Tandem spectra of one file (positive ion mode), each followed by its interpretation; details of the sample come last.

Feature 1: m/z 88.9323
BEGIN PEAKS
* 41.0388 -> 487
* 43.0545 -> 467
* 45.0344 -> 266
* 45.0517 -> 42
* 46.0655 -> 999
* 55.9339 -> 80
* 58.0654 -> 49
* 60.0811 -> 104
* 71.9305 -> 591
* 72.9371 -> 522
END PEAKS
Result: Reads as iron adduct ion (FeHO2+).

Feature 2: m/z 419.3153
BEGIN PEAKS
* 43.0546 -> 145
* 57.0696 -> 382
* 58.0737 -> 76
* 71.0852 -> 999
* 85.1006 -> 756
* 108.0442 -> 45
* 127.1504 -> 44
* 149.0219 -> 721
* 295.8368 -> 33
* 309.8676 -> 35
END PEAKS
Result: Best ion formula, uncertain: C26H43O4+. This spectrum alone may not be enough to confirm it.
Peaks:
- 43.0546 C3H7+
- 57.0696 C4H9+
- 71.0852 C5H11+
- 85.1006 C6H13+

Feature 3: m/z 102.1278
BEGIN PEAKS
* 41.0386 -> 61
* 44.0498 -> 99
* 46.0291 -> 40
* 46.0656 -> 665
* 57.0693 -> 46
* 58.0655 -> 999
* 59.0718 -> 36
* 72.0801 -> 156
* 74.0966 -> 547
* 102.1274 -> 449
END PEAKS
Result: [M+H]+ of C6H15N, probably Triethylamine, CCN(CC)CC.
Chance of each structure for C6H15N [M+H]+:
- Triethylamine, CCN(CC)CC, p=0.80
- not listed, p=0.20
Peaks:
- 41.0386 C3H5+ (C3H11N lost)
- 44.0498 C2H6N+ (C4H10 lost)
- 46.0656 C2H8N+ (C4H8 lost)
- 57.0693 C4H9+ (C2H7N lost)
- 58.0655 C3H8N+ (C3H8 lost)
- 72.0801 C4H10N+ (C2H6 lost)
- 74.0966 C4H12N+ (C2H4 lost)
- 102.1274 precursor

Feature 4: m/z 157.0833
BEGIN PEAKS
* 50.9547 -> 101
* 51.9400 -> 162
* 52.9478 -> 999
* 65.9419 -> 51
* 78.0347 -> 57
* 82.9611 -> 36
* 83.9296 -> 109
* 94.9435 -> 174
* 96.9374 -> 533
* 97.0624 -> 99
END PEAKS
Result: Likely inorganic or metal-containing ion.

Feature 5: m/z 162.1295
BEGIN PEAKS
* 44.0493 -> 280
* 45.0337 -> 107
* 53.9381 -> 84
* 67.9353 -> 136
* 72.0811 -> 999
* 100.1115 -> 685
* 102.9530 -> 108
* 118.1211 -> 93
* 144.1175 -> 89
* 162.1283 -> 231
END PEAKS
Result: Small ions: 100.1115 C6H14N+, 72.0811 C4H10N+, 44.0493 C2H6N+. No formula scored well. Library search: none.

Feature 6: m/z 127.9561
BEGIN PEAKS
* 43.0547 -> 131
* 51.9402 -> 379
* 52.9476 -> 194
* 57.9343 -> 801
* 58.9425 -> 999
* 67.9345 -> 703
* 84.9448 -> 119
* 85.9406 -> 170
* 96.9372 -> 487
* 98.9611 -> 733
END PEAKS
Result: Likely inorganic or metal-containing ion.

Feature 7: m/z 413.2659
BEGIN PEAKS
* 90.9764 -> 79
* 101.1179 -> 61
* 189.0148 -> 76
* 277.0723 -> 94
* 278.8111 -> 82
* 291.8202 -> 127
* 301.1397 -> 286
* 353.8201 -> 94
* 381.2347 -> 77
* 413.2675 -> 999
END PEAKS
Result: Tentatively Diisooctyl phthalate, CC(C)CCCCCOC(=O)c1ccccc1C(=O)OCCCCCC(C)C or a related isomer (C24H38O4, [M+Na]+).

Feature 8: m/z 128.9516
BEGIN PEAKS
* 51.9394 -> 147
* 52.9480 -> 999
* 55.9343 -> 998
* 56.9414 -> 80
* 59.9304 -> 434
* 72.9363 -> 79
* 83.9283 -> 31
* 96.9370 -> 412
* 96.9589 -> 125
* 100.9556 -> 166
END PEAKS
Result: Likely inorganic or metal-containing ion.

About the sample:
Sample origin: Homo sapiens
Mass spectrometer: 6545 Q-TOF LC/MS
Title: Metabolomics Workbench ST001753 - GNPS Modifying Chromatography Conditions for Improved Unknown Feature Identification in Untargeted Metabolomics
Tags: GNPS
